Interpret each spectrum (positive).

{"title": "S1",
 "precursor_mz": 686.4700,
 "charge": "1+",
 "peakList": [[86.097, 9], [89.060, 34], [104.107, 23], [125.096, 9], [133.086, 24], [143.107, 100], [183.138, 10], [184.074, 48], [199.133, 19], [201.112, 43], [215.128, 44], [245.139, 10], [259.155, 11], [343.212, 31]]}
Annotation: By mass alone: 143.107 C8H15O2+, 125.096 C8H13O+, 104.107 C5H14NO+, 89.060 C4H9O2+, 86.097 C5H12N+. No confident formula. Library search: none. RT = 568 s

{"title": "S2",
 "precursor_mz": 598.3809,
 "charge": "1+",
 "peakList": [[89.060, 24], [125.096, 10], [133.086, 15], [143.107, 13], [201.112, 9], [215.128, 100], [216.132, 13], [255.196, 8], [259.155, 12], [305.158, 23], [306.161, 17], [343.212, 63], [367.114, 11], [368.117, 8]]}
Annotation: By mass alone: 143.107 C8H15O2+, 125.096 C8H13O+, 89.060 C4H9O2+. No confident formula. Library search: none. RT = 572 s

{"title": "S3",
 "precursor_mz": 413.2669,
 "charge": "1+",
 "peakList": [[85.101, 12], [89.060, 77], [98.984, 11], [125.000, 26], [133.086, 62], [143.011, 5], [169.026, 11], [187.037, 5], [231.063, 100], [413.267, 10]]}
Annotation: Tentatively 2-[2-(2-tridecoxyethoxy)ethoxy]ethyl dihydrogen phosphate, CCCCCCCCCCCCCOCCOCCOCCOP(=O)(O)O or a related isomer (C19H41O7P, [M+H]+). (p = 0.51). RT = 606 s.
Structure candidates for C19H41O7P [M+H]+, most likely first: 2-[2-(2-tridecoxyethoxy)ethoxy]ethyl dihydrogen phosphate, CCCCCCCCCCCCCOCCOCCOCCOP(=O)(O)O: 37%; CC(C)CCCCCCCCCCOCCOCCOCCOP(=O)(O)O: 23%; CCCCCCCCCCCCCOP(=O)(O)OCCOCCOCCO: 3%; something else: 37%
Fragment ions: 85.101 C6H13+; 89.060 C4H9O2+; 98.984 H4O4P+; 125.000 C2H6O4P+; 143.011 C2H8O5P+; 169.026 C4H10O5P+; 187.037 C4H12O6P+; 231.063 C6H16O7P+; 413.267 C19H42O7P+ (precursor)

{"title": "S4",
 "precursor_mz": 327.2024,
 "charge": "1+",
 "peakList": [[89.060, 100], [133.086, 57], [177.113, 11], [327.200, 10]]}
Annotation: [M+H]+ of C14H30O8; best candidate, uncertain: heptaethylene glycol, OCCOCCOCCOCCOCCOCCOCCO. (p = 0.50). RT = 592 s.
Structure candidates for C14H30O8 [M+H]+, most likely first: heptaethylene glycol, OCCOCCOCCOCCOCCOCCOCCO: 50%; something else: 50%
Fragment ions: 89.060 C4H9O2+; 327.200 C14H31O8+ (precursor)

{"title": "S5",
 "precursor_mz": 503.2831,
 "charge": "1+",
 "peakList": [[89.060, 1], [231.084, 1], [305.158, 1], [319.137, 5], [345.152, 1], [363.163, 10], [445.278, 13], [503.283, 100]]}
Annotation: Tentative composition C23H44NaO10+. Another ion of the same compound would help confirm this. (p = 0.72). RT = 585 s.
Fragment ions: 89.060 C4H9O2+; 231.084 C8H16NaO6+; 305.158 C12H26NaO7+; 319.137 C12H24NaO8+; 345.152 C14H26NaO8+; 363.163 C14H28NaO9+; 445.278 C21H42NaO8+; 503.283 C23H44NaO10+ (precursor)

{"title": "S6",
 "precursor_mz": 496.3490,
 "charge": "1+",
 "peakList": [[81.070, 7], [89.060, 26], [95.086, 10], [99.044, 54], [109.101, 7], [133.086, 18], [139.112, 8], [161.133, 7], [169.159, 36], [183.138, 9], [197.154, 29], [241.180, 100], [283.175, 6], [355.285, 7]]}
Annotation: Tentative composition C24H50NO9+. (p = 0.59). RT = 573 s.
Fragment ions: 81.070 C6H9+; 89.060 C4H9O2+; 95.086 C7H11+; 99.044 C5H7O2+; 109.101 C8H13+; 139.112 C9H15O+; 161.133 C12H17+; 169.159 C11H21O+; 183.138 C11H19O2+; 197.154 C12H21O2+; 241.180 C14H25O3+; 283.175 C12H27O7+; 355.285 C21H39O4+

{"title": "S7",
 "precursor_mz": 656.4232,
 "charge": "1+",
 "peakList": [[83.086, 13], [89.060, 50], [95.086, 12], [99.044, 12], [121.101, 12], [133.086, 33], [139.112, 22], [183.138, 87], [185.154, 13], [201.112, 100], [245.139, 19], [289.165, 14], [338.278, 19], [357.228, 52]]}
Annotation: Formula candidates: C31H62NO13+, score 0.60. The first would be C31H58O13 as [M+NH4]+. If C31H62NO13+: peaks explained: 357.228 C19H33O6+, 289.165 C14H25O6+, 245.139 C12H21O5+, 201.112 C10H17O4+, 185.154 C11H21O2+, 183.138 C11H19O2+, 139.112 C9H15O+, 121.101 C9H13+, 99.044 C5H7O2+, 95.086 C7H11+, 89.060 C4H9O2+, 83.086 C6H11+. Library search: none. RT = 579 s

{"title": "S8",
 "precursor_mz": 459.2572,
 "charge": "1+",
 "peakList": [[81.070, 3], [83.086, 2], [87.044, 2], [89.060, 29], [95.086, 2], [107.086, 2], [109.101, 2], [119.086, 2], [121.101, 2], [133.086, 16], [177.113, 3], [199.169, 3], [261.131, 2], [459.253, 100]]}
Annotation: By mass alone: 121.101 C9H13+, 119.086 C9H11+, 109.101 C8H13+, 107.086 C8H11+, 95.086 C7H11+, 89.060 C4H9O2+, 87.044 C4H7O2+, 83.086 C6H11+, 81.070 C6H9+. Formula candidates: C21H40NaO9+, score 0.28. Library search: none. RT = 596 s

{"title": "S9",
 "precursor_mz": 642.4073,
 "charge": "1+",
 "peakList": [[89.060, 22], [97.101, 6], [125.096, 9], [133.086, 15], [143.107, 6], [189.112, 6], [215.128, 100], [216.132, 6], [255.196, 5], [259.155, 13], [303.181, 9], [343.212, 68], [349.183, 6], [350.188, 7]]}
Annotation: Formula candidates: C30H60NO13+, score 0.64. The first would be C30H56O13 as [M+NH4]+. If C30H60NO13+: assigned ions: 343.212 C18H31O6+, 303.181 C15H27O6+, 259.155 C13H23O5+, 255.196 C15H27O3+, 215.128 C11H19O4+, 189.112 C9H17O4+, 143.107 C8H15O2+, 125.096 C8H13O+, 97.101 C7H13+, 89.060 C4H9O2+. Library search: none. RT = 571 s

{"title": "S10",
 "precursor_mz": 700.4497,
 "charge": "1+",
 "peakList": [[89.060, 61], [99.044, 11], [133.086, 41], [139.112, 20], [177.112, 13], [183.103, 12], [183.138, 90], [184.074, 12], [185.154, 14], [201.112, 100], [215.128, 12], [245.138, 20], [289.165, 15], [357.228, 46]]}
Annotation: Tentative composition C33H66NO14+. (p = 0.56). RT = 579 s.
Fragment ions: 89.060 C4H9O2+; 99.044 C5H7O2+; 139.112 C9H15O+; 183.138 C11H19O2+; 184.074 C9H12O4+•; 185.154 C11H21O2+; 201.112 C10H17O4+; 215.128 C11H19O4+; 245.138 C12H21O5+; 289.165 C14H25O6+; 357.228 C19H33O6+

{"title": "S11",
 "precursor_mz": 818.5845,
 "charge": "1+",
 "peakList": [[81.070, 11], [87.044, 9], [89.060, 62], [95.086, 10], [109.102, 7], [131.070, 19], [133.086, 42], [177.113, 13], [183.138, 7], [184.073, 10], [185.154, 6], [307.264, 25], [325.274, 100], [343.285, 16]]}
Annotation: Tentative composition C40H84NO15+. The call may need more than this one scan. (p = 0.71). RT = 595 s.
Structure candidates for C40H80O15 [M+NH4]+, most likely first: CCCCCCCCCCCCCC(=O)OCCOCCOCCOCCOCCOCCOCCOCCOCCOCCOCCOCCOCCO: 48%; something else: 52%
Fragment ions: 81.070 C6H9+; 87.044 C4H7O2+; 89.060 C4H9O2+; 95.086 C7H11+; 109.102 C8H13+; 131.070 C6H11O3+; 183.138 C11H19O2+; 184.073 C9H12O4+•; 185.154 C11H21O2+; 307.264 C20H35O2+; 325.274 C20H37O3+; 343.285 C20H39O4+

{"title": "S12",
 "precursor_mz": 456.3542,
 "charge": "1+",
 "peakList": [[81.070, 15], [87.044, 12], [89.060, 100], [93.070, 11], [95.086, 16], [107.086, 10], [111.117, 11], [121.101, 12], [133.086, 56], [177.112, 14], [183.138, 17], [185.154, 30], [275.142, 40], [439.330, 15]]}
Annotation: C22H50NO8+; most likely C22H46O8 as [M+NH4]+. No structure assigned. (p = 0.89). RT = 578 s.
Structure candidates for C22H46O8 [M+NH4]+, most likely first: CCCCCCCCOCCOCCOCCOCCOCCOCCOCCO: 28%; CCCCC(CC)COCCOCCOCCOCCOCCOCCOCCO: 3%; something else: 69%
Fragment ions: 81.070 C6H9+; 87.044 C4H7O2+; 89.060 C4H9O2+; 93.070 C7H9+; 95.086 C7H11+; 107.086 C8H11+; 111.117 C8H15+; 121.101 C9H13+; 183.138 C11H19O2+; 185.154 C11H21O2+

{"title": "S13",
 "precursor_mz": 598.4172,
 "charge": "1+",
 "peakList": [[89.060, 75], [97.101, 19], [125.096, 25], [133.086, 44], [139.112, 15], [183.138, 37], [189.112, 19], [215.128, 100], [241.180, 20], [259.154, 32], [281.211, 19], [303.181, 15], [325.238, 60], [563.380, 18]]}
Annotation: Mass differences fit H2O + NH3 to 563.380. Formula candidates: C29H60NO11+, score 0.64. The first would be C29H56O11 as [M+NH4]+. If C29H60NO11+: fragment formulas: 563.380 C29H55O10+, 325.238 C19H33O4+, 303.181 C15H27O6+, 281.211 C17H29O3+, 259.154 C13H23O5+, 241.180 C14H25O3+, 215.128 C11H19O4+, 189.112 C9H17O4+, 183.138 C11H19O2+, 139.112 C9H15O+, 125.096 C8H13O+, 97.101 C7H13+, 89.060 C4H9O2+. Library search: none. RT = 565 s

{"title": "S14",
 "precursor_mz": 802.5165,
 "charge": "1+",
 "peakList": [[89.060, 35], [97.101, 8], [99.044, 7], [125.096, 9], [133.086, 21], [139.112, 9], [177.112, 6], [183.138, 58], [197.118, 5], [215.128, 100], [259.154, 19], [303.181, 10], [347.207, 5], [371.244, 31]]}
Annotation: By mass alone: 139.112 C9H15O+, 125.096 C8H13O+, 99.044 C5H7O2+, 97.101 C7H13+, 89.060 C4H9O2+. No confident formula. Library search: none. RT = 589 s

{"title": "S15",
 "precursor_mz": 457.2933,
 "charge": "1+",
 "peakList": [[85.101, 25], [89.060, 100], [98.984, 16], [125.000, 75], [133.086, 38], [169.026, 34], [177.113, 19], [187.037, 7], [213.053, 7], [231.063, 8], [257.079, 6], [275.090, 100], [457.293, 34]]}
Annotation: Tentatively CCCCCCCCCCCCCOCCOCCOCCOCCOP(=O)(O)O or a related isomer (C21H45O8P, [M+H]+). Likely class: Organic phosphoric acids and derivatives. (p = 0.51). RT = 607 s.
Structure candidates for C21H45O8P [M+H]+, most likely first: CCCCCCCCCCCCCOCCOCCOCCOCCOP(=O)(O)O: 32%; CC(C)CCCCCCCCCCOCCOCCOCCOCCOP(=O)(O)O (in silico): 3%; something else: 65%
Fragment ions: 85.101 C6H13+; 89.060 C4H9O2+; 98.984 H4O4P+; 125.000 C2H6O4P+; 169.026 C4H10O5P+; 187.037 C4H12O6P+; 213.053 C6H14O6P+; 231.063 C6H16O7P+; 257.079 C8H18O7P+; 275.090 C8H20O8P+; 457.293 C21H46O8P+ (precursor)

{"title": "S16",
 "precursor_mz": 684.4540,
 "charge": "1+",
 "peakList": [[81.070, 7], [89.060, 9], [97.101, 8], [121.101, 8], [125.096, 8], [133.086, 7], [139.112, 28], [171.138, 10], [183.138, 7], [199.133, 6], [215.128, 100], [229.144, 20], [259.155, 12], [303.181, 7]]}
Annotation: Tentative composition C31H67NNaO13+. Another ion of the same compound would help confirm this. (p = 0.63). RT = 595 s.
Fragment ions: 81.070 C6H9+; 89.060 C4H9O2+; 97.101 C7H13+; 121.101 C9H13+; 125.096 C8H13O+; 139.112 C9H15O+; 171.138 C10H19O2+; 183.138 C11H19O2+; 199.133 C11H19O3+; 215.128 C11H19O4+; 229.144 C12H21O4+; 259.155 C13H23O5+; 303.181 C15H27O6+

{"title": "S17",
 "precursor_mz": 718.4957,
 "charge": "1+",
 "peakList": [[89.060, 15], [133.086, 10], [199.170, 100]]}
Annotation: [M+NH4]+ of C34H68O14; best candidate, uncertain: CCCCCCCCCC(=O)OCCOCCOCCOCCOCCOCCOCCOCCOCCOCCOCCOCCO. (p = 0.62). RT = 601 s.
Structure candidates for C34H68O14 [M+NH4]+, most likely first: CCCCCCCCCC(=O)OCCOCCOCCOCCOCCOCCOCCOCCOCCOCCOCCOCCO: 62%; something else: 38%
Fragment ions: 89.060 C4H9O2+; 199.170 C12H23O2+

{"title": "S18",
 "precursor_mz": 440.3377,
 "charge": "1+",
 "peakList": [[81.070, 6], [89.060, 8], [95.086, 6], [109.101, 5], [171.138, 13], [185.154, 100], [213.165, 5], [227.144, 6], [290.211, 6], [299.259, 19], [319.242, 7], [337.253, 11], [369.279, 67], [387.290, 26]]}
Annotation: Likely Cholic Acid, Methyl Ester, COC(=O)CCC(C)C1CCC2C3C(O)CC4CC(O)CCC4(C)C3CC(O)C12C or a close isomer (C25H42O5, [M+NH4]+). (p = 0.81). RT = 594 s.
Structure candidates for C25H42O5 [M+NH4]+, most likely first: Cholic Acid, Methyl Ester, COC(=O)CCC(C)C1CCC2C3C(O)CC4CC(O)CCC4(C)C3CC(O)C12C: 20%; CC(CC(C)C1CCC2C3C(O)CC4CC(O)CCC4(C)C3CC(O)C12C)C(=O)O: 14%; CC(CCC(=O)O)C1CCC2C1(C)C(O)CC1C3(C)CCC(O)CC3CC(O)C12C: 4%; COC(=O)CCC(C)C1CC(O)C2C3C(O)CC4CC(O)CCC4(C)C3CCC12C: 4%; something else: 58%
Fragment ions: 81.070 C6H9+; 95.086 C7H11+; 109.101 C8H13+; 171.138 C10H19O2+; 185.154 C11H21O2+; 213.165 C16H21+; 227.144 C16H19O+; 299.259 C18H35O3+; 337.253 C24H33O+; 369.279 C25H37O2+; 387.290 C25H39O3+

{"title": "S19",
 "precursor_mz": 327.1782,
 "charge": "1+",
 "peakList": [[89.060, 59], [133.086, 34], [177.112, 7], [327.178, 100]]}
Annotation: C15H28NaO6+; most likely C15H28O6 as [M+Na]+. No structure assigned. Another ion of the same compound would help confirm this. (p = 0.75). RT = 584 s.
Fragment ions: 89.060 C4H9O2+; 327.178 C15H28NaO6+ (precursor)

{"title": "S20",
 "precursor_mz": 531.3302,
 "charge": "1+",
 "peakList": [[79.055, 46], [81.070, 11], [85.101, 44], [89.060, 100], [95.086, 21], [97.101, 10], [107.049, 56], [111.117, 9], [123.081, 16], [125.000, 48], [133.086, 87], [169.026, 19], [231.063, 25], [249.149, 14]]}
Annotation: By mass alone: 123.081 C8H11O+, 111.117 C8H15+, 107.049 C7H7O+, 97.101 C7H13+, 95.086 C7H11+, 89.060 C4H9O2+, 85.101 C6H13+, 81.070 C6H9+, 79.055 C6H7+. Formula candidates: C29H48NaO7+, score 0.35. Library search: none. RT = 595 s

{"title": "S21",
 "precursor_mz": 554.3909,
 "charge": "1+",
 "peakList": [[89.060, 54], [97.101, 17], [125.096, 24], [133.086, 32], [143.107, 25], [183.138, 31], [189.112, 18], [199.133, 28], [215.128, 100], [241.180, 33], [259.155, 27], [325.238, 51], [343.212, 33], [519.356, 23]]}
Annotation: Formula candidates: C27H56NO10+, score 0.55. The first would be C27H52O10 as [M+NH4]+. If C27H56NO10+: main product ions: 519.356 C27H51O9+, 259.155 C13H23O5+, 241.180 C14H25O3+, 215.128 C11H19O4+, 199.133 C11H19O3+, 189.112 C9H17O4+, 183.138 C11H19O2+, 143.107 C8H15O2+, 125.096 C8H13O+, 97.101 C7H13+, 89.060 C4H9O2+. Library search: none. RT = 566 s

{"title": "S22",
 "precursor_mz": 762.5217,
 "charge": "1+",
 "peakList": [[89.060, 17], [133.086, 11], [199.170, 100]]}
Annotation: Likely CCCCCCCCCC(=O)OCCOCCOCCOCCOCCOCCOCCOCCOCCOCCOCCOCCOCCO (C36H72O15, [M+NH4]+). (p = 0.72). RT = 599 s.
Structure candidates for C36H72O15 [M+NH4]+, most likely first: CCCCCCCCCC(=O)OCCOCCOCCOCCOCCOCCOCCOCCOCCOCCOCCOCCOCCO: 72%; something else: 28%
Fragment ions: 89.060 C4H9O2+ (*CCOCCO); 199.170 C12H23O2+ (*CCOC(=O)CCCCCCCCC)

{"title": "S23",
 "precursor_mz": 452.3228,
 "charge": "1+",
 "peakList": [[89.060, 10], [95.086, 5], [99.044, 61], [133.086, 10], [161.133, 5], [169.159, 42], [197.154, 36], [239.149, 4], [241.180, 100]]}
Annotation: Tentative composition C22H46NO8+. (p = 0.66). RT = 571 s.
Fragment ions: 89.060 C4H9O2+; 95.086 C7H11+; 99.044 C5H7O2+; 161.133 C12H17+; 169.159 C11H21O+; 197.154 C12H21O2+; 239.149 C10H23O6+; 241.180 C14H25O3+

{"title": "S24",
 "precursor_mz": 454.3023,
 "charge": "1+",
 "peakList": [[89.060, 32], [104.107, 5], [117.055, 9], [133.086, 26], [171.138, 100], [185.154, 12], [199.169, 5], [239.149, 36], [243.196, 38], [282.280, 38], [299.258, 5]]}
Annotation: Tentative composition C21H44NO9+. (p = 0.57). RT = 597 s.
Fragment ions: 89.060 C4H9O2+; 104.107 C5H14NO+; 117.055 C5H9O3+; 171.138 C10H19O2+; 185.154 C11H21O2+; 199.169 C12H23O2+; 239.149 C10H23O6+; 243.196 C14H27O3+; 282.280 C18H36NO+; 299.258 C18H35O3+

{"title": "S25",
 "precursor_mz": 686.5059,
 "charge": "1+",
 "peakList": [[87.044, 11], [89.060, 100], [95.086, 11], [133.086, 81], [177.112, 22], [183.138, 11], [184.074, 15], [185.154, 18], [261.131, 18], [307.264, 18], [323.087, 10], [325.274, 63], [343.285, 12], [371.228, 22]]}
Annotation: Tentative composition C34H72NO12+. (p = 0.57). RT = 598 s.
Fragment ions: 87.044 C4H7O2+; 89.060 C4H9O2+; 95.086 C7H11+; 183.138 C11H19O2+; 184.074 C9H12O4+•; 185.154 C11H21O2+; 307.264 C20H35O2+; 325.274 C20H37O3+; 343.285 C20H39O4+; 371.228 C16H35O9+

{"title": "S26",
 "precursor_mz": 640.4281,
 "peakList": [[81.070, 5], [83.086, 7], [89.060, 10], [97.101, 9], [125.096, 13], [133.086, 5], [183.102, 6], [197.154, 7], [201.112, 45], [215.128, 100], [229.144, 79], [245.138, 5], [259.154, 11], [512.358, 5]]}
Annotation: Formula candidates: C31H62NO12+, score 0.78. The first would be C31H58O12 as [M+NH4]+. If C31H62NO12+: fragment formulas: 512.358 C28H50NO7+, 259.154 C13H23O5+, 245.138 C12H21O5+, 229.144 C12H21O4+, 215.128 C11H19O4+, 201.112 C10H17O4+, 197.154 C12H21O2+, 183.102 C10H15O3+, 125.096 C8H13O+, 97.101 C7H13+, 89.060 C4H9O2+, 83.086 C6H11+, 81.070 C6H9+. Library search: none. RT = 572 s

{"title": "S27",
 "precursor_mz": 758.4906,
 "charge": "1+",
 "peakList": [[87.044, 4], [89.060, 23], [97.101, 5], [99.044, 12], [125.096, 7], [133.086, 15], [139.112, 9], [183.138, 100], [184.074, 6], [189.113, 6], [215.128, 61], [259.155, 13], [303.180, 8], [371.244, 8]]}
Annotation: Formula candidates: C36H72NO15+, score 0.72. The first would be C36H68O15 as [M+NH4]+. If C36H72NO15+: peaks explained: 371.244 C20H35O6+, 303.180 C15H27O6+, 259.155 C13H23O5+, 215.128 C11H19O4+, 189.113 C9H17O4+, 183.138 C11H19O2+, 139.112 C9H15O+, 125.096 C8H13O+, 99.044 C5H7O2+, 97.101 C7H13+, 89.060 C4H9O2+, 87.044 C4H7O2+. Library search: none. RT = 588 s

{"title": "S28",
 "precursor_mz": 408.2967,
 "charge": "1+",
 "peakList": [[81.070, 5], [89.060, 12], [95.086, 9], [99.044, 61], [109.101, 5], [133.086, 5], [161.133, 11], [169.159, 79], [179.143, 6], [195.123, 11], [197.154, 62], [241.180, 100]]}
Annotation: Tentative composition C20H42NO7+. This scan alone may not settle the call. (p = 0.74). RT = 570 s.
Fragment ions: 81.070 C6H9+; 89.060 C4H9O2+; 95.086 C7H11+; 99.044 C5H7O2+; 109.101 C8H13+; 161.133 C12H17+; 169.159 C11H21O+; 179.143 C12H19O+; 195.123 C8H19O5+; 197.154 C12H21O2+

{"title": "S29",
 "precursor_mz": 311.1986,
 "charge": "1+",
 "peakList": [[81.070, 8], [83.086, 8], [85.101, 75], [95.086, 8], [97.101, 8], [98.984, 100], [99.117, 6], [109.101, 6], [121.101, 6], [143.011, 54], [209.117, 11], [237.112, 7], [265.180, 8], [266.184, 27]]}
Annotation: C14H32O5P+; most likely C14H31O5P as [M+H]+. No structure assigned. (p = 0.84). RT = 587 s.
Fragment ions: 81.070 C6H9+; 83.086 C6H11+; 85.101 C6H13+; 95.086 C7H11+; 97.101 C7H13+; 98.984 H4O4P+; 99.117 C7H15+; 109.101 C8H13+; 121.101 C9H13+; 143.011 C2H8O5P+

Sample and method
Source given for the study: environmental samples
MS platform: Q Exactive
Material: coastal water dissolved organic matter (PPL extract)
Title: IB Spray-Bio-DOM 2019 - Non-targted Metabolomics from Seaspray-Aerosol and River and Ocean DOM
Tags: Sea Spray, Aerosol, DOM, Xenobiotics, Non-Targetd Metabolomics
